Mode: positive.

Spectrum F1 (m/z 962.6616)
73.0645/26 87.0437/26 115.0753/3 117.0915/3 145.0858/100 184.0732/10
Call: By mass alone: 145.0858 C7H13O3+, 87.0437 C4H7O2+, 73.0645 C4H9O+. It comes off at 1255 s.

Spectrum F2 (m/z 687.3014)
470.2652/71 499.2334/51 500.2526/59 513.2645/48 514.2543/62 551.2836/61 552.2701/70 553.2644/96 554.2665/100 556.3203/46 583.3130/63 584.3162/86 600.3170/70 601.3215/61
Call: Tentative formulas, best first: C31H52NaO13S+ (score 0.20, explains 95%). It comes off at 1256 s.

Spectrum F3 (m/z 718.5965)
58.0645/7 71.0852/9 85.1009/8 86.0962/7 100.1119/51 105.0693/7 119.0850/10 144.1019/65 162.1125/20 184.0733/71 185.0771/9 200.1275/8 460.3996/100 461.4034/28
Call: By mass alone: 162.1125 C7H16NO3+, 144.1019 C7H14NO2+, 119.0850 C9H11+, 100.1119 C6H14N+, 86.0962 C5H12N+, 85.1009 C6H13+, 71.0852 C5H11+. It comes off at 1257 s.

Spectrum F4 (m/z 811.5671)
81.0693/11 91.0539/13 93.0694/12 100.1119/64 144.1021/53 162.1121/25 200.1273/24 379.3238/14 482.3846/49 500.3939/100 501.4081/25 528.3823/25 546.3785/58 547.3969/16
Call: By mass alone: 162.1121 C7H16NO3+, 144.1021 C7H14NO2+, 100.1119 C6H14N+, 93.0694 C7H9+, 91.0539 C7H7+, 81.0693 C6H9+. It comes off at 1262 s.

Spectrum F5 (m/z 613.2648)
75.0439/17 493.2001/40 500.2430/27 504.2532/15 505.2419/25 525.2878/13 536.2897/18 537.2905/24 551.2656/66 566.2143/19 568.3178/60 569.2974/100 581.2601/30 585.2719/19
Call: Best ion formula, uncertain: C34H37N4O7+. This scan alone may not settle the call. It comes off at 1263 s.

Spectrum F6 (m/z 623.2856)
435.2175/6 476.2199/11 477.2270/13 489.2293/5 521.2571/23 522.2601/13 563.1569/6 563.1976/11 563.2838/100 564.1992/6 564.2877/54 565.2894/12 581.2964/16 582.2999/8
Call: Best ion formula, uncertain: C36H39N4O6+. This scan alone may not settle the call. It comes off at 1264 s.

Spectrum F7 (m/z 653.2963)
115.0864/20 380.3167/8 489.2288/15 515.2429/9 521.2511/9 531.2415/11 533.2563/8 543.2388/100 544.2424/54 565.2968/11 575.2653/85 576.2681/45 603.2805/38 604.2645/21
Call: By mass alone: 115.0864 C5H11N2O+. It comes off at 1264 s.

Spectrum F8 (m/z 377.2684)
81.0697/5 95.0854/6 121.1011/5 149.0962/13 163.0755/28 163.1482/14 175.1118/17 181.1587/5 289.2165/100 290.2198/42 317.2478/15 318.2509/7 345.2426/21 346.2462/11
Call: C23H37O4+; most likely C23H36O4 as [M+H]+. No structure assigned. It comes off at 1273 s.
Peak formulas, by exact mass: 345.2426: C22H33O3+; 317.2478: C21H33O2+; 289.2165: C19H29O2+; 181.1587: C12H21O+; 175.1118: C12H15O+; 163.1482: C12H19+; 163.0755: C10H11O2+; 149.0962: C10H13O+; 121.1011: C9H13+; 95.0854: C7H11+; 81.0697: C6H9+

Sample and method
Source given for the study: environmental samples
Mass spectrometer: Q Exactive
Preparation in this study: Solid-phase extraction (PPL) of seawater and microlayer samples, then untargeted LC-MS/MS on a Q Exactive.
Material: total organic matter
Setting: seaspray mesocosm
Extract: solid-phase extraction (PPL)
Study: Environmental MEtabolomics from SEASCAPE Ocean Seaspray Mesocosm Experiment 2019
